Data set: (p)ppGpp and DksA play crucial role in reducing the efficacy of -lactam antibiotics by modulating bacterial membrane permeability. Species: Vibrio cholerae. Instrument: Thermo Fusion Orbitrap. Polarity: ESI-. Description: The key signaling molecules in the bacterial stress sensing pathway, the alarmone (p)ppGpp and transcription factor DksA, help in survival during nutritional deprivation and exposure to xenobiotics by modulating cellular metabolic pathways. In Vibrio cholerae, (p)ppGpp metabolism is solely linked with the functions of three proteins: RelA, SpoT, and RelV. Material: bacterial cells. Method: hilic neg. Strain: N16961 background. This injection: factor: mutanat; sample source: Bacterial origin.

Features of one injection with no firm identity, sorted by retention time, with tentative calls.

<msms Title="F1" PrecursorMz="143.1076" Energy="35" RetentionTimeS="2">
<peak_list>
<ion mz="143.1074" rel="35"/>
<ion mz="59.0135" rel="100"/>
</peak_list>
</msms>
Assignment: C8H15O2-; most likely C8H16O2 as [M-H]-. No structure assigned.
Chance of each structure for C8H16O2 [M-H]-: 0.25 Hexyl acetate, CCCCCCOC(C)=O; 0.75 none of these
Peak assignments: m/z 143.1074 precursor; m/z 59.0135 C2H3O2- loss of C6H12

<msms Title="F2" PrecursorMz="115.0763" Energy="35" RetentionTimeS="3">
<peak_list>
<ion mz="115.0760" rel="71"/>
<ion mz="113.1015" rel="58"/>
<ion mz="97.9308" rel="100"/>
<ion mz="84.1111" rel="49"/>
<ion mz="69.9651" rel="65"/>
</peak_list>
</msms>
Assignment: Ion formula C6H11O2-; adduct and structure open. This scan alone may not settle the call. Some main peaks are unassigned, so the spectrum may be mixed.

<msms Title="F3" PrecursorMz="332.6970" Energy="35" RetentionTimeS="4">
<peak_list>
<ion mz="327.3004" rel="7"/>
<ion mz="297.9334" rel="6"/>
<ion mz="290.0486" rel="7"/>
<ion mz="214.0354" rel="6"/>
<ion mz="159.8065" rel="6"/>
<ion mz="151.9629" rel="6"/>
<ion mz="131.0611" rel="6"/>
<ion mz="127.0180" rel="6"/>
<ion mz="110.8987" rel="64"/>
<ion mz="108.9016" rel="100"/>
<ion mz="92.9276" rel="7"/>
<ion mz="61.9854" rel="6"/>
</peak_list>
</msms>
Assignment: Likely inorganic or metal-containing ion. This scan alone may not settle the call.

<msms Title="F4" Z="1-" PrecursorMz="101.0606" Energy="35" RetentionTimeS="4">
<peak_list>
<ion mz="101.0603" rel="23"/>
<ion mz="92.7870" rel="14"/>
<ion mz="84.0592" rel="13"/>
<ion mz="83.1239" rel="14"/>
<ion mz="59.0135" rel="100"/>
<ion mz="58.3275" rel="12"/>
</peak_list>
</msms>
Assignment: C5H9O2-; most likely C5H10O2 as [M-H]-. No structure assigned. This scan alone may not settle the call.
Peak assignments: m/z 101.0603 precursor; m/z 59.0135 C2H3O2- loss of C3H6

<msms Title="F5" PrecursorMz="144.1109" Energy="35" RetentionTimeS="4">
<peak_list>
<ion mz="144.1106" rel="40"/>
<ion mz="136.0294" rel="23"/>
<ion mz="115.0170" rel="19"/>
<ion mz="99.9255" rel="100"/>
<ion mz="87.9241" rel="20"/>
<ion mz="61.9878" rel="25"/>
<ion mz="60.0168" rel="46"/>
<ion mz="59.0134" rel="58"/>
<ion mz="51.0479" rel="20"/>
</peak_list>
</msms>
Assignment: Tentative composition C8H15O2-. What was isolated is the M+1 isotope of that ion.

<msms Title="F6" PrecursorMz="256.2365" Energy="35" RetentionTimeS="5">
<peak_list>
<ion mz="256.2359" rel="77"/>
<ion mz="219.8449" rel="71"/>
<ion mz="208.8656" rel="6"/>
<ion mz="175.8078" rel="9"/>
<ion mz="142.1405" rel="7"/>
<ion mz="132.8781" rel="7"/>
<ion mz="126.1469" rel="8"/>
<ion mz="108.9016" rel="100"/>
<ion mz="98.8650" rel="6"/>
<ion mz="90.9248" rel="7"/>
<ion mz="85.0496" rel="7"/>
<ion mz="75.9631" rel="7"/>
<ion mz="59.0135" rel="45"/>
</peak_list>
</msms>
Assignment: Ion formula C16H31O2-; adduct and structure open. What was isolated is the M+1 isotope of that ion. The spectrum may be mixed.

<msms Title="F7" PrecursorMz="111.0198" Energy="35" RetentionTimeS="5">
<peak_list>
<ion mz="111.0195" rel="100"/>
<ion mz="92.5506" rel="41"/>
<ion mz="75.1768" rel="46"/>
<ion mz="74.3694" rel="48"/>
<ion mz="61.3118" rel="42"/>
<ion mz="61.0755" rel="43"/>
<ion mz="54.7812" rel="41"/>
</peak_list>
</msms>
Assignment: Tentative composition C4H3N2O2-. This scan alone may not settle the call. Some main peaks are unassigned, so the spectrum may be mixed. The spectrum may be mixed.

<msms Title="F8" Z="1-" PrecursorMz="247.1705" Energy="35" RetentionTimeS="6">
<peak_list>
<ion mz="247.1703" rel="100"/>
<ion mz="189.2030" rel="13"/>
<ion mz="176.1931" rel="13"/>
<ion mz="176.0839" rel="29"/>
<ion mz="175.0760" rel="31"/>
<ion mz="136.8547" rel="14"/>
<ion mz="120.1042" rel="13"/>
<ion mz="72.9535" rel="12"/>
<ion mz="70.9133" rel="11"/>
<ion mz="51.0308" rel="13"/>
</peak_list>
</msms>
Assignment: Ion formula C16H23O2-; adduct and structure open. This scan alone may not settle the call.

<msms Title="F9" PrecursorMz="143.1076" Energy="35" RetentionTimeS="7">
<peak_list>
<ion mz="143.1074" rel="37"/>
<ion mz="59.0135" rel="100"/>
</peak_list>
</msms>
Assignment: C8H15O2-; most likely C8H16O2 as [M-H]-. No structure assigned. This scan alone may not settle the call.
Chance of each structure for C8H16O2 [M-H]-: 0.22 Hexyl acetate, CCCCCCOC(C)=O; 0.78 none of these
Peak assignments: m/z 143.1074 precursor; m/z 59.0135 C2H3O2- loss of C6H12

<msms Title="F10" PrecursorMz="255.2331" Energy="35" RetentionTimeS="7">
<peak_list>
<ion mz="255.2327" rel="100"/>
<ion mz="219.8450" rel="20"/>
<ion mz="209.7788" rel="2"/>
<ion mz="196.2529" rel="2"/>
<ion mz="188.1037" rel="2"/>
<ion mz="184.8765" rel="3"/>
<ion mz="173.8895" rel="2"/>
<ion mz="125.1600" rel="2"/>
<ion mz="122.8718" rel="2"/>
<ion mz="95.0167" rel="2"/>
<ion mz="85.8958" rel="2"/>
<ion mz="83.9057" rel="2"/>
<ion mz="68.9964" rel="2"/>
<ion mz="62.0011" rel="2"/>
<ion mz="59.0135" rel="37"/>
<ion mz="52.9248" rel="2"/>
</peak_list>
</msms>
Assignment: C16H31O2-; most likely C16H32O2 as [M-H]-. No structure assigned.
Chance of each structure for C16H32O2 [M-H]-: 0.09 Palmitic acid, CCCCCCCCCCCCCCCC(=O)O; 0.05 3,7,11-trimethyltridecanoic acid, CCC(C)CCCC(C)CCCC(C)CC(=O)O; 0.03 Tetradecyl acetate, CCCCCCCCCCCCCCOC(C)=O; 0.83 none of these
Peak assignments: m/z 255.2327 precursor; m/z 59.0135 C2H3O2-

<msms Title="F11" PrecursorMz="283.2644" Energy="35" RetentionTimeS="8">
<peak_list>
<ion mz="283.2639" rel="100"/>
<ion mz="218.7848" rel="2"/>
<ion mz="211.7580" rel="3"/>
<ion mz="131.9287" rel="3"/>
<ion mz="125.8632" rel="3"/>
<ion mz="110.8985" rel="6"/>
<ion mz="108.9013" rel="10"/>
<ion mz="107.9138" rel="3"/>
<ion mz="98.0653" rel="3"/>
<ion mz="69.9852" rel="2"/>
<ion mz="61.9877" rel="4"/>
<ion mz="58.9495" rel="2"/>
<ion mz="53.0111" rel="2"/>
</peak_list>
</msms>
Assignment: Tentative composition C18H35O2-.

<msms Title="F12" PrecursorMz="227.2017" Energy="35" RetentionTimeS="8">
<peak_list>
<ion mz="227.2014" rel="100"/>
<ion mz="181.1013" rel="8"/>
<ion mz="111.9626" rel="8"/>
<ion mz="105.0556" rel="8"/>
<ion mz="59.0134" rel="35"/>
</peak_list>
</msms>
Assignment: C14H27O2-; most likely C14H28O2 as [M-H]-. No structure assigned.
Chance of each structure for C14H28O2 [M-H]-: 0.25 Dodecyl acetate, CCCCCCCCCCCCOC(C)=O; 0.75 none of these
Peak assignments: m/z 227.2014 precursor; m/z 59.0134 C2H3O2-

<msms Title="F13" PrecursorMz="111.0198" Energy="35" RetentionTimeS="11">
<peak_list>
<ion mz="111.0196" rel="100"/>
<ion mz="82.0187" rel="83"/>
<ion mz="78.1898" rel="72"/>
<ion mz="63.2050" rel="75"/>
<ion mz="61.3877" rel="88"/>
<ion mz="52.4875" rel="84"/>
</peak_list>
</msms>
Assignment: Tentative composition C4H3N2O2-. This scan alone may not settle the call. Some main peaks are unassigned, so the spectrum may be mixed. The spectrum may be mixed.

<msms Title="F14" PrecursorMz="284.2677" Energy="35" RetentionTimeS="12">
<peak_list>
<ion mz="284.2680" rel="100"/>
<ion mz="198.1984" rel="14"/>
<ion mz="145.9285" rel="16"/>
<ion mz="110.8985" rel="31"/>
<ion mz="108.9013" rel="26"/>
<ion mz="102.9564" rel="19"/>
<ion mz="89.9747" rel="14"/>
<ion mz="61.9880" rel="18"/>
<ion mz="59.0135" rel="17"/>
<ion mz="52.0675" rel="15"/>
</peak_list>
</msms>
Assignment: Tentative composition C18H35O2-. What was isolated is the M+1 isotope of that ion.

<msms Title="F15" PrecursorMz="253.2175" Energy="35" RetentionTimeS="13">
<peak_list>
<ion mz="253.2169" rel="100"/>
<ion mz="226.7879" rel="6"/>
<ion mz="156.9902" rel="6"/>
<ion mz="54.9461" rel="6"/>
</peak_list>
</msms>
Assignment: Tentative composition C16H29O2-.
